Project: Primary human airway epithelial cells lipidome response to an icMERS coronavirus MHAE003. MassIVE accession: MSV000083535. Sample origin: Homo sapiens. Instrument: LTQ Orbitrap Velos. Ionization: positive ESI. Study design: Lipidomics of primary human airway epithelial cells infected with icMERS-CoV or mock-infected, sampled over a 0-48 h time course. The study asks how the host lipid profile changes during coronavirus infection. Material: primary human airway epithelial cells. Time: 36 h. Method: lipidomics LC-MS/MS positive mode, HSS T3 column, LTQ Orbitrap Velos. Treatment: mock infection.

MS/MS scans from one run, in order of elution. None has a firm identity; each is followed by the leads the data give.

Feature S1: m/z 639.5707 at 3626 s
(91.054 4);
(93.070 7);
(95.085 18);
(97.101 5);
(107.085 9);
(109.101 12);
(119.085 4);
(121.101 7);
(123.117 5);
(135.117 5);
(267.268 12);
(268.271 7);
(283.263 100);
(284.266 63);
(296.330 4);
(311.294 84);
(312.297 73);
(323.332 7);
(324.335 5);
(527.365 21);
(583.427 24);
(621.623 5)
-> Reads as inorganic or metal-containing ion. This scan alone may not settle the call.

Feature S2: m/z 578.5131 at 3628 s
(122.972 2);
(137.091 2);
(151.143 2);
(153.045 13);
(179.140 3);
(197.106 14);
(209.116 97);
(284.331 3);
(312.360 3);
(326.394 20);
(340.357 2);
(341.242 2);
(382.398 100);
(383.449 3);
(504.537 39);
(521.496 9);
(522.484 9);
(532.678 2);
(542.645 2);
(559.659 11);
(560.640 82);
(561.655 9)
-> Composition C36H68NO4+; not identified further. This scan alone may not settle the call.

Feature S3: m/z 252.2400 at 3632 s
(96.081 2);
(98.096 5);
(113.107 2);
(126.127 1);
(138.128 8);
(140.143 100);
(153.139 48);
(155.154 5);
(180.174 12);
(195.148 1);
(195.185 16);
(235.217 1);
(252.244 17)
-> Formula: undetermined. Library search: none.

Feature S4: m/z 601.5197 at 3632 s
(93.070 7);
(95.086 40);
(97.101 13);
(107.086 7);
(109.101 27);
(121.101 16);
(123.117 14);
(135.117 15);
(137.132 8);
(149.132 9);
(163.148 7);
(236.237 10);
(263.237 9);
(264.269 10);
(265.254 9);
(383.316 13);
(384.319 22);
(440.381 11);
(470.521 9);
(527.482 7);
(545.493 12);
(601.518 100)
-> C39H69O4+; most likely C39H70O5 as [M+H-H2O]+. No structure assigned. This scan alone may not settle the call.
Fragment ions: 93.070: C7H9+ | 95.086: C7H11+ | 97.101: C7H13+ | 107.086: C8H11+ | 109.101: C8H13+ | 121.101: C9H13+ | 123.117: C9H15+ | 135.117: C10H15+ | 137.132: C10H17+ | 149.132: C11H17+ | 163.148: C12H19+ | 263.237: C18H31O+ | 265.254: C18H33O+ | 383.316: C23H43O4+ | 527.482: C36H63O2+ (C3H6O2 lost) | 545.493: C36H65O3+ (C3H4O lost) | 601.518: precursor

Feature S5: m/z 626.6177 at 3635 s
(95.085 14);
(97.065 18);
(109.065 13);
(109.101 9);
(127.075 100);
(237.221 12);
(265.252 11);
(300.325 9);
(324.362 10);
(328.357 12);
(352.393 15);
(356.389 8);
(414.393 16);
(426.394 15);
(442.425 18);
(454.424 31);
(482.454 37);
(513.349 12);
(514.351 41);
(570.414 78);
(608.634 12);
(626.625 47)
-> Fragments with one fitting formula: 109.101 C8H13+, 95.085 C7H11+. Formula: undetermined. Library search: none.

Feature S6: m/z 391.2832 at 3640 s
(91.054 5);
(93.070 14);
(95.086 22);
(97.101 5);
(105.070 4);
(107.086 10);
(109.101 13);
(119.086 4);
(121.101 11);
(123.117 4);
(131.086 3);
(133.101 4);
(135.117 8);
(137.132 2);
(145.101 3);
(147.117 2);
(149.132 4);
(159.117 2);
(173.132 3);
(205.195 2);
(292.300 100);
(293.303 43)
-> Best ion formula, uncertain: C24H39O4+. This scan alone may not settle the call.

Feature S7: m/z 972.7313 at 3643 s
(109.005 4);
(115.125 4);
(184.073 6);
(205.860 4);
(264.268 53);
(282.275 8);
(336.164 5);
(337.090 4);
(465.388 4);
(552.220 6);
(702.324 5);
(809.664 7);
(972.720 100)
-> Likely the lipid Hex2Cer 42:2;O2 (C54H101NO13, [M+H]+).
Fragment ions: 184.073: C9H12O4+• | 264.268: C18H34N+ | 336.164: C14H26NO8+ | 337.090: C16H17O8+ | 809.664: C52H89O6+

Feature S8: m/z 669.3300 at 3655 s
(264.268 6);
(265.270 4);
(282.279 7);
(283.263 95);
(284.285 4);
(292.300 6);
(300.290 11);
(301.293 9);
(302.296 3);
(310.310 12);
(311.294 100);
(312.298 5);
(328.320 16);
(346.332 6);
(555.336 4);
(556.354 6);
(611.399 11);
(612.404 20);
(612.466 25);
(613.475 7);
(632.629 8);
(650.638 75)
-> Best ion formula, uncertain: C34H55O9P2+. The call may need more than this one scan.
Fragment ions: 283.263: C18H35O2+ | 311.294: C20H39O2+

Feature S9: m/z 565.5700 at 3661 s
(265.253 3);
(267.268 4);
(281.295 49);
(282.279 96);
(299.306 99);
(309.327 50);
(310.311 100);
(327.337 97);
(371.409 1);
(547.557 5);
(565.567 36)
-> [M+H]+ of C36H72N2O2; probably N-[2-(hexadecanoylamino)ethyl]octadecanamide, CCCCCCCCCCCCCCCCCC(=O)NCCNC(=O)CCCCCCCCCCCCCCC or a near isomer. Likely class: Fatty Acyls.
Possible structures for C36H72N2O2 [M+H]+ (probability): N-[2-(hexadecanoylamino)ethyl]octadecanamide, CCCCCCCCCCCCCCCCCC(=O)NCCNC(=O)CCCCCCCCCCCCCCC (0.73) | not listed (0.27)
Fragment ions: 281.295: C18H37N2+ | 282.279: C18H36NO+ | 299.306: C18H39N2O+ | 309.327: C20H41N2+ | 310.311: C20H40NO+ | 327.337: C20H43N2O+ | 547.557: C36H71N2O+ (H2O lost) | 565.567: precursor

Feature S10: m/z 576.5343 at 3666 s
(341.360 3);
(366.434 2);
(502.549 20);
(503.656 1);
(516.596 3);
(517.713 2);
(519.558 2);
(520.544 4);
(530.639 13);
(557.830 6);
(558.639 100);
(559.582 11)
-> Composition C37H70NO3+; not identified further. This scan alone may not settle the call.

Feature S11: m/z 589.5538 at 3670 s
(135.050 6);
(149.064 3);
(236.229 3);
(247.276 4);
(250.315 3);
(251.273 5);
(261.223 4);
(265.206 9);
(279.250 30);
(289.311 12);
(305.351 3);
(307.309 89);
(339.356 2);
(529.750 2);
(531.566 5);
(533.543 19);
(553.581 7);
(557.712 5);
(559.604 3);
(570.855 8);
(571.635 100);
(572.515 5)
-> Composition C39H73O3+; not identified further. This scan alone may not settle the call. Much of the strong signal is not assigned to this ion.

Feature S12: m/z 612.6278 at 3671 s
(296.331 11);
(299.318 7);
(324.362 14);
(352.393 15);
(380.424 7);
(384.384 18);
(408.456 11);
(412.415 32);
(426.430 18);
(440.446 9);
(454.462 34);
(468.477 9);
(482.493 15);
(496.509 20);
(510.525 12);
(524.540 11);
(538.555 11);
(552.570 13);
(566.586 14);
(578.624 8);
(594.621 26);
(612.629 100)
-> Losses from the precursor: H2O to 594.621, C2H6O to 566.586. Tentative formulas, best first: C39H82NO3+ 0.90. The first would be C39H81NO3 as [M+H]+. Assuming C39H82NO3+: main product ions: 594.621 C39H80NO2+, 566.586 C37H76NO2+, 552.570 C36H74NO2+, 538.555 C35H72NO2+, 524.540 C34H70NO2+, 510.525 C33H68NO2+, 496.509 C32H66NO2+, 482.493 C31H64NO2+, 468.477 C30H62NO2+, 454.462 C29H60NO2+, 440.446 C28H58NO2+, 426.430 C27H56NO2+, 412.415 C26H54NO2+, 408.456 C28H58N+, 384.384 C24H50NO2+, 380.424 C26H54N+, 352.393 C24H50N+, 324.362 C22H46N+, 296.331 C20H42N+. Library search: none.

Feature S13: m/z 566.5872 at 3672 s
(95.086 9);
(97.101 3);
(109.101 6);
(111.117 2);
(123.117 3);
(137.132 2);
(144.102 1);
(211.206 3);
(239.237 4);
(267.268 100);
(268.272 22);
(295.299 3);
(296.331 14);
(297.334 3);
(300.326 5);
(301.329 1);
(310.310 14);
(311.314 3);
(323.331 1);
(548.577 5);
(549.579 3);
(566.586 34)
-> C37H76NO2+; most likely C37H75NO2 as [M+H]+. No structure assigned.
Fragment ions: 95.086: C7H11+ | 109.101: C8H13+ | 267.268: C18H35O+ | 296.331: C20H42N+ | 300.326: C19H42NO+ | 310.310: C20H40NO+ | 548.577: C37H74NO+ (H2O lost) | 566.586: precursor

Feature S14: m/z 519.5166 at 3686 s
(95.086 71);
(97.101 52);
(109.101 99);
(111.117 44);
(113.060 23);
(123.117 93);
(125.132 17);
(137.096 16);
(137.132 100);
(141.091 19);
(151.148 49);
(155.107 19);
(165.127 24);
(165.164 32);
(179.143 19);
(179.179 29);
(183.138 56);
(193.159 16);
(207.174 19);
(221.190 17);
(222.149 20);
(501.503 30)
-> C35H67O2+; most likely C35H66O2 as [M+H]+. No structure assigned.
Possible structures for C35H66O2 [M+H]+ (probability): CCCCCCCCCCCCCCCCCCCCCCCCCCCCCCC1=CC(C)OC1=O (in silico) (0.12) | not listed (0.88)
Fragment ions: 95.086: C7H11+ | 97.101: C7H13+ | 109.101: C8H13+ | 111.117: C8H15+ | 113.060: C6H9O2+ | 123.117: C9H15+ | 125.132: C9H17+ | 137.096: C9H13O+ | 137.132: C10H17+ | 141.091: C8H13O2+ | 151.148: C11H19+ | 155.107: C9H15O2+ | 165.127: C11H17O+ | 165.164: C12H21+ | 179.143: C12H19O+ | 179.179: C13H23+ | 183.138: C11H19O2+ | 193.159: C13H21O+ | 207.174: C14H23O+ | 221.190: C15H25O+ | 501.503: C35H65O+ (H2O lost)

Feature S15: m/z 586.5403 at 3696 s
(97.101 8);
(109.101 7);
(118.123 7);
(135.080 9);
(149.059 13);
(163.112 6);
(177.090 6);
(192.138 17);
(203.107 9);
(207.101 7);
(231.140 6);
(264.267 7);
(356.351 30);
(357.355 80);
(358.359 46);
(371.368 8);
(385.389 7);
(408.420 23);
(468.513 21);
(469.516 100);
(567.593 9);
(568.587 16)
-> Best ion formula, uncertain: C35H72NO5+.
